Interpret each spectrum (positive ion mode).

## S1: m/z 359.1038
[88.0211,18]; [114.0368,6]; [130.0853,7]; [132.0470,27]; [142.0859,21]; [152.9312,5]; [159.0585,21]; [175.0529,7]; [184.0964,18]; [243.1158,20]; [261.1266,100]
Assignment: Tentatively Phosphopantetheine, CC(C)(COP(=O)(O)O)C(O)C(=O)NCCC(=O)NCCS or a related isomer (C11H23N2O7PS, [M+H]+). Class: Organic phosphoric acids and derivatives. Retention 3.7 min.
Candidates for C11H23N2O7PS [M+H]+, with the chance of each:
0.48 Phosphopantetheine, CC(C)(COP(=O)(O)O)C(O)C(=O)NCCC(=O)NCCS
0.52 not listed
Assigned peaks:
88.0211 C3H6NS+
114.0368 C5H8NS+
130.0853 C6H12NO2+
132.0470 C5H10NOS+
142.0859 C7H12NO2+
159.0585 C6H11N2OS+
175.0529 C6H11N2O2S+
184.0964 C9H14NO3+
243.1158 C9H24O3PS+
261.1266 C11H21N2O3S+

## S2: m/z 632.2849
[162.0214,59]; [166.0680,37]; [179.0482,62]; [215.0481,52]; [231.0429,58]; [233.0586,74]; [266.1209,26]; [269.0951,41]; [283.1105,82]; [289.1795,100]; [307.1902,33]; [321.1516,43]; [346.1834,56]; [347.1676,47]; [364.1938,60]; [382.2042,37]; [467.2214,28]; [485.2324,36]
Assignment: Unassigned. Retention 10.4 min.

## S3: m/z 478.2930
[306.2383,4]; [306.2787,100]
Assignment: Likely formula C23H44NO7P ([M+H]+, ion C23H45NO7P+). Class: Glycerophospholipids. Retention 12.6 min.
Candidates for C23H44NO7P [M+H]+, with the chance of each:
0.43 GP-NAE 18:2, CCCCCC=CCC=CCCCCCCCC(=O)NCCOP(=O)(O)OCC(O)CO
0.57 not listed
Assigned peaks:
306.2787 C20H36NO+

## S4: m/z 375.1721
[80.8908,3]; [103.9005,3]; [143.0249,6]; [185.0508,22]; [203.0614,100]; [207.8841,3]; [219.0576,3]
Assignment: Candidate ion formulas, none certain: C21H28O4P+ 0.72. If right, neutral C21H27O4P, [M+H]+. Retention 12.0 min.

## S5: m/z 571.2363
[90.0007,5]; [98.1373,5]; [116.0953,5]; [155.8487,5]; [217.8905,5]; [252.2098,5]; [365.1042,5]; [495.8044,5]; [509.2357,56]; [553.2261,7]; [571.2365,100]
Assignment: Best ion formula, uncertain: C25H40NaO13+. Retention 8.7 min.

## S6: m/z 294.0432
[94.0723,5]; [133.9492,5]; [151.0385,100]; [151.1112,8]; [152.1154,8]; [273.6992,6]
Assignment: Candidate ion formulas, none certain: C13H12NO5S+ 0.33. Retention 12.7 min.

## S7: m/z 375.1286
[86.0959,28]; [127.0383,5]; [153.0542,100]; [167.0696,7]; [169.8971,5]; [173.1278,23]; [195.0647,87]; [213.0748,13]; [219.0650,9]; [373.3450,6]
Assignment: Precursor loses C6H10O5 to 213.0748, C6H12O6 to 195.0647. Fragments with one fitting formula: 173.1278 C8H17N2O2+, 167.0696 C9H11O3+, 153.0542 C8H9O3+, 127.0383 C6H7O3+, 86.0959 C5H12N+. Possible markers: 86.0959 (leucine or isoleucine immonium). Retention 5.8 min.

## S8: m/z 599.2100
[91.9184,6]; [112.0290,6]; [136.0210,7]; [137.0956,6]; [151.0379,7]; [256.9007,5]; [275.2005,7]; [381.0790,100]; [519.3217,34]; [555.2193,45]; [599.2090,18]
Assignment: Ion formula C26H40KO13+; adduct and structure open. This ion alone may not settle the call. Retention 10.5 min.

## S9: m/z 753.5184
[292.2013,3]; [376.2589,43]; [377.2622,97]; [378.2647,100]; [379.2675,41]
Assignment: Possibly a dimer of the ion at 377.2622. Candidate ion formulas, none certain: C41H74N2O8P+ 0.54. If right, neutral C41H73N2O8P, [M+H]+. Retention 14.3 min.

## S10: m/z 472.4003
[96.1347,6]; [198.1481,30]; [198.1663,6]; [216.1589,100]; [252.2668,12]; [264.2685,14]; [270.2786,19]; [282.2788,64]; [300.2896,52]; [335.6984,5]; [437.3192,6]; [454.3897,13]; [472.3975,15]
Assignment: Tentatively the lipid Cer 27:1;O4 (C27H53NO5, [M+H]+). Retention 14.3 min.
Assigned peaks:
198.1481 C11H20NO2+
216.1589 C11H22NO3+
252.2668 C17H34N+
270.2786 C17H36NO+
282.2788 C18H36NO+
472.3975 C27H54NO5+ (precursor)

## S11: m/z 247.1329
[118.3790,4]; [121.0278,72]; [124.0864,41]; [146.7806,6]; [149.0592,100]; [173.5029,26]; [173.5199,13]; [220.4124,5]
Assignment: Ion formula C15H19O3+; adduct and structure open. Retention 13.4 min.
Assigned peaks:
121.0278 C7H5O2+
149.0592 C9H9O2+

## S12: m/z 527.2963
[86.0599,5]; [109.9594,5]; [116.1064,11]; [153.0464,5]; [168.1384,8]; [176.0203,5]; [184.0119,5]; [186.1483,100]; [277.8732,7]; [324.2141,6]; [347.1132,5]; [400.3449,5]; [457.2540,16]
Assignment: Fragments with one fitting formula: 116.1064 C6H14NO+, 86.0599 C4H8NO+. Retention 10.7 min.

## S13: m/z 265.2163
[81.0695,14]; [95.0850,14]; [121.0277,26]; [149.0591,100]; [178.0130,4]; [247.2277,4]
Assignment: Best ion formula, uncertain: C17H29O2+. Much of the strong signal is not assigned to this ion. Retention 13.4 min.

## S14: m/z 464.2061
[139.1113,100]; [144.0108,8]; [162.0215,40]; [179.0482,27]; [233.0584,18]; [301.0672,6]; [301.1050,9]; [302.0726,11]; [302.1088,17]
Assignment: [M+H]+ of C19H33N3O8S; probably 4-hydroxynonenal glutathione, CCCCCC(O)C(CC=O)SCC(NC(=O)CCC(N)C(=O)O)C(=O)NCC(=O)O or a near isomer. Class: Carboxylic acids and derivatives. Retention 9.4 min.
Candidates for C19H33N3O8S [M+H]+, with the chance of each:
0.30 GSHNA, CCCCCC1OC(O)CC1SCC(NC(=O)CCC(N)C(=O)O)C(=O)NCC(=O)O
0.22 4-hydroxynonenal glutathione, CCCCCC(O)C(CC=O)SCC(NC(=O)CCC(N)C(=O)O)C(=O)NCC(=O)O
0.03 CCCCCC(O)CC=C(O)NC(CCC(=O)NC(CS)C(=O)NCC(=O)O)C(=O)O
0.45 not listed
Assigned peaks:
139.1113 C9H15O+
144.0108 C5H6NO2S+
162.0215 C5H8NO3S+
302.0726 C11H14N2O8+•
302.1088 C12H18N2O7+•

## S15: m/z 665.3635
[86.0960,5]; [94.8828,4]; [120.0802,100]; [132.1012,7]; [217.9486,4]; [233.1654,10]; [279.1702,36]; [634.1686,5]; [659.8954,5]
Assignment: Fragments with one fitting formula: 132.1012 C6H14NO2+, 120.0802 C8H10N+. Possible markers: 120.0802 (phenylalanine immonium). Retention 8.8 min.

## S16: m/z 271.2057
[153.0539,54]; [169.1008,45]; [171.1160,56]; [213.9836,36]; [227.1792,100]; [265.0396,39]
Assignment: Best ion formula, uncertain: C19H27O+. Retention 13.1 min.
Assigned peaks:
169.1008 C13H13+
171.1160 C13H15+
227.1792 C17H23+

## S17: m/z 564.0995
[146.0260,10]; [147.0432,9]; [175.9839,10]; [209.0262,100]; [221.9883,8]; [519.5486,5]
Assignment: Candidate ion formulas, none certain: C32H17F3N3O2S+ 0.19. Retention 11.1 min.

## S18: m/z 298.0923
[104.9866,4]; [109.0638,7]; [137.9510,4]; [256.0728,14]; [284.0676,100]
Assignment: Ion formula C13H16NO7+; adduct and structure open. This scan alone may not settle the call. Much of the strong signal is not assigned to this ion. Retention 8.1 min.

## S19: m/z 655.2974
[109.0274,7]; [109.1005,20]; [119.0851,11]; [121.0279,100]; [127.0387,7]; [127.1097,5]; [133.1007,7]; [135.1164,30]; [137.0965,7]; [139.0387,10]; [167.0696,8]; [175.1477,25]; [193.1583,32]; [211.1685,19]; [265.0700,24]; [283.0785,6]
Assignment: Fragments with one fitting formula: 167.0696 C9H11O3+, 139.0387 C7H7O3+, 135.1164 C10H15+, 133.1007 C10H13+, 127.0387 C6H7O3+, 119.0851 C9H11+, 109.1005 C8H13+. Candidate ion formulas, none certain: C33H43N4O10+ 0.09. Retention 9.8 min.

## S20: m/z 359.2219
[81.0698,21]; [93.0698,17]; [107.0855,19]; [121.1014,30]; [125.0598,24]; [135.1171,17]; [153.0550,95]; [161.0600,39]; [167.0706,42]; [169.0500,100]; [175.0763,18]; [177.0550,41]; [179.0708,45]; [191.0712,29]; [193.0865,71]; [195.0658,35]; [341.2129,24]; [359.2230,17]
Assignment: Ion formula C22H31O4+; adduct and structure open. This ion alone may not settle the call. Retention 9.9 min.

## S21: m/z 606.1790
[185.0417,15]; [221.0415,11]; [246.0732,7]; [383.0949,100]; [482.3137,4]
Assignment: Candidate ion formulas, none certain: C26H33NNaO14+ 0.16. Retention 4.7 min.

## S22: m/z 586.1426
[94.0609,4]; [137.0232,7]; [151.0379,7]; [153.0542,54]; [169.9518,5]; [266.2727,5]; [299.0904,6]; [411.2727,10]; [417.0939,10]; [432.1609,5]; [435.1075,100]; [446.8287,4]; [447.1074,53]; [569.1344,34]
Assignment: Ion formula C32H25O11+; adduct and structure open. The selected precursor is its M+1 isotope peak. Retention 12.0 min.

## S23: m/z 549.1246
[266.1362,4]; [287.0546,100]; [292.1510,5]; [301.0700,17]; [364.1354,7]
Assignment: Best ion formula, uncertain: C25H25O14+. Retention 10.7 min.
Candidates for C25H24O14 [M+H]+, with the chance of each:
0.09 COc1c(OC2OC(COC(=O)CC(=O)O)C(O)C(O)C2O)cc2oc(-c3ccc(O)cc3)cc(=O)c2c1O
0.03 O=C(O)CCC(=O)OCC1OC(Oc2cc(O)c3c(=O)c(O)c(-c4ccc(O)cc4)oc3c2)C(O)C(O)C1O
0.88 not listed
Assigned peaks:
287.0546 C15H11O6+
301.0700 C16H13O6+

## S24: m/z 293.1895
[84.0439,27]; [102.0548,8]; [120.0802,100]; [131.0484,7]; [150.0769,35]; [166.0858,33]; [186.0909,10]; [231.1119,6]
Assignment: Fragments with one fitting formula: 102.0548 C4H8NO2+, 84.0439 C4H6NO+. Possible markers: 84.0439 (glutamate or glutamine fragment). Retention 6.0 min.

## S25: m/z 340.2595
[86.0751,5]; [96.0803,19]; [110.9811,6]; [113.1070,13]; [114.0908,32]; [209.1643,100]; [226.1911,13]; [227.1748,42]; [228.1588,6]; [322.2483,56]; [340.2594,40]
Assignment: [M+H]+ of C18H33N3O3, probably O=C1CCCCCNC(=O)CCCCCNC(=O)CCCCCN1. Class: Lactams. Retention 7.7 min.
Candidates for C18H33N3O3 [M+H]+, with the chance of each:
0.74 O=C1CCCCCNC(=O)CCCCCNC(=O)CCCCCN1
0.26 not listed
Assigned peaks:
96.0803 C6H10N+
113.1070 C6H13N2+
114.0908 C6H12NO+
209.1643 C12H21N2O+
226.1911 C12H24N3O+
227.1748 C12H23N2O2+
228.1588 C12H22NO3+
322.2483 C18H32N3O2+
340.2594 C18H34N3O3+ (precursor)

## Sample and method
Species: Sorghum bicolor
Mass spectrometer: Orbitrap Fusion
Preparation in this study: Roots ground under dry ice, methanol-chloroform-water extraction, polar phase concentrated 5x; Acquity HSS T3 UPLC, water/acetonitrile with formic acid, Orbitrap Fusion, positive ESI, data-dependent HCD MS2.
Sample metadata: method: HSS T3 reversed-phase LC, positive ESI, Orbitrap Fusion; strain: accession PI29; material: root
Study: Sorghum Root Metabolomics
Tags: Sorghum, root, plant
